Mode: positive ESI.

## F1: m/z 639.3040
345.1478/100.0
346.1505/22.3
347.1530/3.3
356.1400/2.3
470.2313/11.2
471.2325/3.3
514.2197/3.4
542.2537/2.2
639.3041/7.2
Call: Likely formula C33H42N4O9 ([M+H]+, ion C33H43N4O9+). Estimated probability 0.77. RT 4.2 min.

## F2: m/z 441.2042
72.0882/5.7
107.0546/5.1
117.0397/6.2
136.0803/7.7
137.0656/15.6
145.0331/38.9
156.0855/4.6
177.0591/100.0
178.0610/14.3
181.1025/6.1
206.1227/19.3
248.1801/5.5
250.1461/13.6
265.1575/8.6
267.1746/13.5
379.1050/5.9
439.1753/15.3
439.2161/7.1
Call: Tentatively Diferuloyl putrescine, COc1cc(C=CC(=O)NCCCCNC(=O)C=Cc2ccc(O)c(OC)c2)ccc1O or a related isomer (C24H28N2O6, [M+H]+). Class: Cinnamic acids and derivatives. Estimated probability 0.60. RT 4.2 min.
Structure candidates for C24H28N2O6 [M+H]+, most likely first: Diferuloyl putrescine, COc1cc(C=CC(=O)NCCCCNC(=O)C=Cc2ccc(O)c(OC)c2)ccc1O: 0.47; COc1cc(C=CC(=O)N(CCCCN)C(=O)C=Cc2ccc(O)c(OC)c2)ccc1O: 0.03; none of these: 0.50
Peak assignments: m/z 181.1025 C14H13+; m/z 250.1461 C14H20NO3+; m/z 265.1575 C14H21N2O3+; m/z 267.1746 C19H23O+

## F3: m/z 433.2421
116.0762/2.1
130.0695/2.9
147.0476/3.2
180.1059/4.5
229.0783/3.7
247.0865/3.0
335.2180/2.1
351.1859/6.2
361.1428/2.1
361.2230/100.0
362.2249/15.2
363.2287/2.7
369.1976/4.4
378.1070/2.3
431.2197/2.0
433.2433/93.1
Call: [M+Na]+ of C19H38O9; best candidate, uncertain: CCCCOCCOCCOCCOCCOCCOCCOCCC(=O)O. A better scan would help confirm this. Estimated probability 0.61. RT 4.3 min.
Structure candidates for C19H38O9 [M+Na]+, most likely first: CCCCOCCOCCOCCOCCOCCOCCOCCC(=O)O: 0.61; none of these: 0.39

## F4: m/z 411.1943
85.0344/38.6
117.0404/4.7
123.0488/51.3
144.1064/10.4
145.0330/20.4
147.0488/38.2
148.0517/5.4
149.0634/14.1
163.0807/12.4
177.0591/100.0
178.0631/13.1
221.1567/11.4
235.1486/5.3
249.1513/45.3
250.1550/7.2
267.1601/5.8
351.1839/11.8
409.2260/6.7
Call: The ion is C23H27N2O5+. A better scan would help confirm this. RT 4.3 min.

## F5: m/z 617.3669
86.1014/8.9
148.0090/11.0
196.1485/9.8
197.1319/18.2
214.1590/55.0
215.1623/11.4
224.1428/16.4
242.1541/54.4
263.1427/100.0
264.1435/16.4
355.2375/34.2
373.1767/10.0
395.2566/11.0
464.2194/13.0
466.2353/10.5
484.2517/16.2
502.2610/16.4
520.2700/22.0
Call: Likely formula C31H48N6O7 ([M+H]+, ion C31H49N6O7+). Class: Polypeptides. A better scan would help confirm this. Estimated probability 0.88. RT 4.3 min.
Peak assignments: m/z 197.1319 C15H17+; m/z 214.1590 C15H20N+; m/z 464.2194 C21H30N5O7+; m/z 466.2353 C21H32N5O7+

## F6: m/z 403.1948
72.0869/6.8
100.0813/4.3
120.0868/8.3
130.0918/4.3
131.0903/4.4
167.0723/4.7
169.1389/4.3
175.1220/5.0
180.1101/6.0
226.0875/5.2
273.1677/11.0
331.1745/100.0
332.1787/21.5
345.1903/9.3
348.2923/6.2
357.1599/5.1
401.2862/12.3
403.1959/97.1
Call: Likely formula C17H32O9 ([M+Na]+, ion C17H32NaO9+). A better scan would help confirm this. Estimated probability 0.77. RT 4.3 min.
Structure candidates for C17H32O9 [M+Na]+, most likely first: C=CCOCCOCCOCCOCCOCCOCCOCC(=O)O: 0.17; C=COCCOCCOCCOCCOCCOCCOCCC(=O)O: 0.11; C=CC(=O)OCCOCCOCCOCCOCCOCCOCCO: 0.03; none of these: 0.69
Peak assignments: m/z 167.0723 C9H11O3+; m/z 273.1677 C12H26NaO5+; m/z 403.1959 C17H32NaO9+ (precursor)

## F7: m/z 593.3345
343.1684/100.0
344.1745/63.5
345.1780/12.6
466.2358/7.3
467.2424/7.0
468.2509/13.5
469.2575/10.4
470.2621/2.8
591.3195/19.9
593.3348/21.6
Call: Likely formula C33H44N4O6 ([M+H]+, ion C33H45N4O6+). Class: Tetrapyrroles and derivatives. Estimated probability 0.88. RT 4.3 min.
Structure candidates for C33H44N4O6 [M+H]+, most likely first: CCC1=C(C)C(=O)NC1CC1=NC(=Cc2[nH]c(CC3NC(=O)C(CC)C3C)c(C)c2CCC(=O)O)C(CCC(=O)O)=C1C (in silico): 0.12; CCC=C(C)C(Cc1[nH]c(C=C2N=C(CC3NC(=O)C(C)=C3CC)C(C)=C2CCC(=O)O)c(CCC(=O)O)c1C)NC=O: 0.04; none of these: 0.84
Peak assignments: m/z 466.2358 C26H32N3O5+; m/z 467.2424 C28H35O6+; m/z 468.2509 C26H34N3O5+; m/z 469.2575 C28H37O6+; m/z 593.3348 C33H45N4O6+ (precursor)

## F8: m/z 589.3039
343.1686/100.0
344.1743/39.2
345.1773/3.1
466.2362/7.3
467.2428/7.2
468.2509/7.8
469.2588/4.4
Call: [M+H]+ of C33H40N4O6; best candidate, uncertain: C=CC1=C(C)C(CC2=NC(=Cc3[nH]c(CC4NC(=O)C(C)=C4CC)c(C)c3CCC(=O)O)C(CCC(=O)O)=C2C)NC1=O. Class: Tetrapyrroles and derivatives. Estimated probability 0.55. RT 4.4 min.
Structure candidates for C33H40N4O6 [M+H]+, most likely first: C=CC1=C(C)C(CC2=NC(=Cc3[nH]c(CC4NC(=O)C(C)=C4CC)c(C)c3CCC(=O)O)C(CCC(=O)O)=C2C)NC1=O: 0.55; none of these: 0.45
Peak assignments: m/z 468.2509 C26H34N3O5+

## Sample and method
Sample origin: Mus musculus
MS platform: impact
Study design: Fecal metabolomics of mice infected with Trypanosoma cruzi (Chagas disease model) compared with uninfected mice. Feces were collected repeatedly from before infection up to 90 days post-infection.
Sample: infection phase: post; extract: 50% methanol; method: LC-MS C18 positive ESI, maXis Impact; latitude and longitude as deposited: 32.84 N, 117.26 W; time: day 28 post-infection; material: feces; health: Chagas disease (infected); treatment: Trypanosoma cruzi infection (CL+Luc)
MassIVE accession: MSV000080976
